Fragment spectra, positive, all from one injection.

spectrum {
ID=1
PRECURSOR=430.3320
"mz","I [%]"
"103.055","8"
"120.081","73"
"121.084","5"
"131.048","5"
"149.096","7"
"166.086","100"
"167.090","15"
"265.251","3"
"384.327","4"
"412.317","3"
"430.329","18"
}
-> Tentatively the lipid FA 18:1 amide of phenylalanine (C27H43NO3, [M+H]+). RT = 10.0 min.
Annotated peaks: 103.055 = C8H7+; 120.081 = C8H10N+; 149.096 = C10H13O+; 166.086 = C9H12NO2+; 384.327 = C26H42NO+ (CH2O2 lost); 430.329 = C27H44NO3+ (precursor)

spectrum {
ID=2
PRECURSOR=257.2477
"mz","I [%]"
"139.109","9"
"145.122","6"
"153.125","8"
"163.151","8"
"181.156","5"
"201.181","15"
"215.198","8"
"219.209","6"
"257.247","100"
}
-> Likely formula C16H32O2 ([M+H]+, ion C16H33O2+). RT = 9.8 min

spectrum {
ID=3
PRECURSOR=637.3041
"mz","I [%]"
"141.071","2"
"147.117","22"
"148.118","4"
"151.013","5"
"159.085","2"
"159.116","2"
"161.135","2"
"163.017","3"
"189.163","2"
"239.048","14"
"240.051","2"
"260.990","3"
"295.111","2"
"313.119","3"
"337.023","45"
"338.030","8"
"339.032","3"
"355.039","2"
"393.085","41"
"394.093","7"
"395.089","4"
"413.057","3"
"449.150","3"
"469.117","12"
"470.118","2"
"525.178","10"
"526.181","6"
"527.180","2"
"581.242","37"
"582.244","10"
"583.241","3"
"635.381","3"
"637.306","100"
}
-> Tentative composition C33H51O8P2+. This scan alone may not settle the call. RT = 9.8 min.
Annotated peaks: 147.117 = C11H15+; 189.163 = C14H21+; 313.119 = C15H22O5P+; 393.085 = C15H23O8P2+; 394.093 = C15H24O8P2+•; 413.057 = C17H19O8P2+; 449.150 = C19H31O8P2+; 469.117 = C21H27O8P2+; 525.178 = C25H35O8P2+; 581.242 = C29H43O8P2+ (C4H8 lost); 637.306 = C33H51O8P2+ (precursor)

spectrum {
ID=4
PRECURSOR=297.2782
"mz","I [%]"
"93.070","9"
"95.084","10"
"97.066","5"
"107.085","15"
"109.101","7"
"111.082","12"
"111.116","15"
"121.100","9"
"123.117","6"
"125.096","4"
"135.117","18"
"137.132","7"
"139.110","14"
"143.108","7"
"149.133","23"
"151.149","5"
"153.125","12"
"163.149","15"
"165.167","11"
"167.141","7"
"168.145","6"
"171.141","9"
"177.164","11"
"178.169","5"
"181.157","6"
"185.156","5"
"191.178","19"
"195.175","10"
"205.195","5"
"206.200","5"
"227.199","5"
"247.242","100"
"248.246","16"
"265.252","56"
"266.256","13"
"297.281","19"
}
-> Likely formula C19H36O2 ([M+H]+, ion C19H37O2+). RT = 9.5 min.
Annotated peaks: 93.070 = C7H9+; 107.085 = C8H11+; 109.101 = C8H13+; 111.116 = C8H15+; 121.100 = C9H13+; 123.117 = C9H15+; 125.096 = C8H13O+; 135.117 = C10H15+; 137.132 = C10H17+; 149.133 = C11H17+; 151.149 = C11H19+; 163.149 = C12H19+; 195.175 = C13H23O+; 227.199 = C14H27O2+ (C5H10 lost); 247.242 = C18H31+ (CH6O2 lost); 265.252 = C18H33O+ (CH4O lost); 297.281 = C19H37O2+ (precursor)

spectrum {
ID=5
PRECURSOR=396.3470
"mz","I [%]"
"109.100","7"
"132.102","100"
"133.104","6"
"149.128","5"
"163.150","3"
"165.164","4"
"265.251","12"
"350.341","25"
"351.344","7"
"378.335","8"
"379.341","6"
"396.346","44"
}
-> Tentatively the lipid FA 18:1 amide of leucine (C24H45NO3, [M+H]+). RT = 10.0 min.
Annotated peaks: 132.102 = C6H14NO2+; 265.251 = C18H33O+; 350.341 = C23H44NO+ (CH2O2 lost); 378.335 = C24H44NO2+ (H2O lost); 396.346 = C24H46NO3+ (precursor)

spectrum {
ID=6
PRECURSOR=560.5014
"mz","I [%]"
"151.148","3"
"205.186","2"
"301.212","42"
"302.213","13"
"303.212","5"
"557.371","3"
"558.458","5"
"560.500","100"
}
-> Tentatively the lipid Cer 34:1;O2 (C34H67NO3, [M+Na]+). This ion alone may not settle the call. RT = 10.0 min.
Annotated peaks: 151.148 = C11H19+; 560.500 = C34H67NNaO3+ (precursor)

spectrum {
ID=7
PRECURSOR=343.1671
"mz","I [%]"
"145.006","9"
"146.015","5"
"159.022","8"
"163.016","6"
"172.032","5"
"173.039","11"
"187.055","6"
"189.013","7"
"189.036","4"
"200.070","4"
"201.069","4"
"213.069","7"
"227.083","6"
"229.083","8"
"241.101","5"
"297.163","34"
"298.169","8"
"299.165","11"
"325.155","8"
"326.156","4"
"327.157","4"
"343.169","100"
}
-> Mass differences fit H2O to 325.155, CH2O2 to 297.163. No formula scored well. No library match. RT = 9.6 min

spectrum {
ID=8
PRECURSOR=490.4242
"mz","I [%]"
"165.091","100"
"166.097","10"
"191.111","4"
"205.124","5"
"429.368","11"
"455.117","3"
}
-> [M+NH4]+ of C31H52O3; a weak lead is alpha-TOCHOPHERYL ACETATE, CC(=O)Oc1c(C)c(C)c2c(c1C)CCC(C)(CCCC(C)CCCC(C)CCCC(C)C)O2 or something close to it. This scan alone may not settle the call. RT = 9.9 min.
Annotated peaks: 165.091 = C10H13O2+
Candidates for C31H52O3 [M+NH4]+, with the chance of each: alpha-TOCHOPHERYL ACETATE, CC(=O)Oc1c(C)c(C)c2c(c1C)CCC(C)(CCCC(C)CCCC(C)CCCC(C)C)O2, p=30%; CCCCCCCCCCCCCCCCC1(C)CCc2c(C)c(OC(C)=O)c(C)c(C)c2O1, p=5%; C=C(CCCC(C)CCCC(C)CCCC(C)C)CCc1c(C)c(OC(C)=O)c(C)c(C)c1O, p=3%; something else, p=62%

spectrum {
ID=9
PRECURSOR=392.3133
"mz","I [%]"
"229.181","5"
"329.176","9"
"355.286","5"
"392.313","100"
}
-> The ion is C22H43NNaO3+. Class: Carboxylic acids and derivatives. This ion alone may not settle the call. RT = 9.9 min.
Annotated peaks: 229.181 = C13H25O3+; 392.313 = C22H43NNaO3+ (precursor)

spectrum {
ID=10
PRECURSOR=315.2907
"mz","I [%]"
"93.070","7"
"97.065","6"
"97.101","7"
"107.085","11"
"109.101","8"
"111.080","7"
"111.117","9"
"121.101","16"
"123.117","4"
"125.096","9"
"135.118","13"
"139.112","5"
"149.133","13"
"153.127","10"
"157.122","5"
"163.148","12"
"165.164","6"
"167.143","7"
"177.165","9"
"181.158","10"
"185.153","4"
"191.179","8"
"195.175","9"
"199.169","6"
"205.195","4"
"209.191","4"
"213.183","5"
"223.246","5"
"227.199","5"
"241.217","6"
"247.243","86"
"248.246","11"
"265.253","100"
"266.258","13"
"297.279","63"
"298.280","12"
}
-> [M+H]+ of C19H38O3; a weak lead is methyl 11-hydroxyoctadecanoate, CCCCCCCC(O)CCCCCCCCCC(=O)OC or something close to it. Class: Fatty Acyls. RT = 9.6 min.
Annotated peaks: 93.070 = C7H9+; 97.065 = C6H9O+; 97.101 = C7H13+; 107.085 = C8H11+; 109.101 = C8H13+; 111.080 = C7H11O+; 111.117 = C8H15+; 121.101 = C9H13+; 123.117 = C9H15+; 125.096 = C8H13O+; 135.118 = C10H15+; 139.112 = C9H15O+; 149.133 = C11H17+; 153.127 = C10H17O+; 157.122 = C9H17O2+; 163.148 = C12H19+; 165.164 = C12H21+; 167.143 = C11H19O+; 199.169 = C12H23O2+; 213.183 = C13H25O2+; 227.199 = C14H27O2+ (C5H12O lost); 241.217 = C15H29O2+ (C4H10O lost); 247.243 = C18H31+ (CH8O3 lost); 265.253 = C18H33O+ (CH6O2 lost); 297.279 = C19H37O2+ (H2O lost)
Candidates for C19H38O3 [M+H]+, with the chance of each: methyl 10-hydroxyoctadecanoate, CCCCCCCCC(O)CCCCCCCCC(=O)OC, p=15%; methyl 11-hydroxyoctadecanoate, CCCCCCCC(O)CCCCCCCCCC(=O)OC, p=11%; Methyl 12-hydroxyoctadecanoate, CCCCCCC(O)CCCCCCCCCCC(=O)OC, p=9%; methyl 13-hydroxyoctadecanoate, CCCCCC(O)CCCCCCCCCCCC(=O)OC, p=9%; methyl (9R)-9-hydroxyoctadecanoate, CCCCCCCCCC(O)CCCCCCCC(=O)OC, p=9%; something else, p=47%

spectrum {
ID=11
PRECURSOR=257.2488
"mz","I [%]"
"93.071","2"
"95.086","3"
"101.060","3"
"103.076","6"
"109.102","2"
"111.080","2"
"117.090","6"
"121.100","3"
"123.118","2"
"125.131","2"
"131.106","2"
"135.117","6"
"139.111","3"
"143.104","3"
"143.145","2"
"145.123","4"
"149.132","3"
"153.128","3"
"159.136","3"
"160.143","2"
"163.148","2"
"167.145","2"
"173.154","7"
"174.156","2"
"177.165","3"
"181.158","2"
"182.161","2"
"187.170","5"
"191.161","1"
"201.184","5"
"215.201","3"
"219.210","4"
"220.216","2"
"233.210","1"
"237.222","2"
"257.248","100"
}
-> Tentative composition C16H33O2+. RT = 10.0 min.
Annotated peaks: 93.071 = C7H9+; 95.086 = C7H11+; 101.060 = C5H9O2+; 103.076 = C5H11O2+; 109.102 = C8H13+; 111.080 = C7H11O+; 117.090 = C6H13O2+; 121.100 = C9H13+; 131.106 = C7H15O2+; 135.117 = C10H15+; 139.111 = C9H15O+; 145.123 = C8H17O2+; 173.154 = C10H21O2+ (C6H12 lost); 177.165 = C13H21+ (C3H12O2 lost); 187.170 = C11H23O2+ (C5H10 lost); 201.184 = C12H25O2+ (C4H8 lost); 215.201 = C13H27O2+ (C3H6 lost); 257.248 = C16H33O2+ (precursor)
Candidates for C16H32O2 [M+H]+, with the chance of each: Methyl pentadecanoate, CCCCCCCCCCCCCCC(=O)OC, p=18%; something else, p=82%

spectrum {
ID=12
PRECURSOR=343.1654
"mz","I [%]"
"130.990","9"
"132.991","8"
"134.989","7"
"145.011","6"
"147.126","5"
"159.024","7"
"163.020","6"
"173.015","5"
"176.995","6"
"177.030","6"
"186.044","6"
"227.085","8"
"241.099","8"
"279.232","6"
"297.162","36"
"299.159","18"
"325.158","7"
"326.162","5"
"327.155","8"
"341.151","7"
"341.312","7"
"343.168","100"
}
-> Likely formula C19H22N2O4 ([M+H]+, ion C19H23N2O4+). RT = 9.5 min

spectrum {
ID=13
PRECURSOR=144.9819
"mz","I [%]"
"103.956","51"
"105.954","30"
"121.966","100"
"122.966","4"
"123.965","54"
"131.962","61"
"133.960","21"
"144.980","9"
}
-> Reads as inorganic or metal-containing ion. RT = 9.8 min

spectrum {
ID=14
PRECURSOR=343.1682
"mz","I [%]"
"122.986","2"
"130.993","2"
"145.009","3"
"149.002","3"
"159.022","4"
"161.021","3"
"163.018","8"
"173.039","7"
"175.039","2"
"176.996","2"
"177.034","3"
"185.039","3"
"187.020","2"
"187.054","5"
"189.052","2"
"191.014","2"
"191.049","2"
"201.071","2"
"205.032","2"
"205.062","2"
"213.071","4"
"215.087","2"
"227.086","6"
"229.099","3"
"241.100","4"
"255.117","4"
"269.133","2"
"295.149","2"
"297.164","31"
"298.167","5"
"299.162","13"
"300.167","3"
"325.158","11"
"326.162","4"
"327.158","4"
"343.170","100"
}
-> Mass differences fit H2O to 325.158, CH2O2 to 297.164. No formula scored well. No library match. RT = 9.6 min

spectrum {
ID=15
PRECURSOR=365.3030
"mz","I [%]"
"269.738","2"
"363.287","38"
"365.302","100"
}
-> Tentative composition C23H41O3+. This scan alone may not settle the call. RT = 10.0 min

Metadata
Organism or sample type: Homo sapiens
Instrument: maXis
Study design: Fecal samples from people with cystic fibrosis were profiled by LC-MS for GNPS analysis.
This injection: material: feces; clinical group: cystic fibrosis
Data set: CF Fecal study
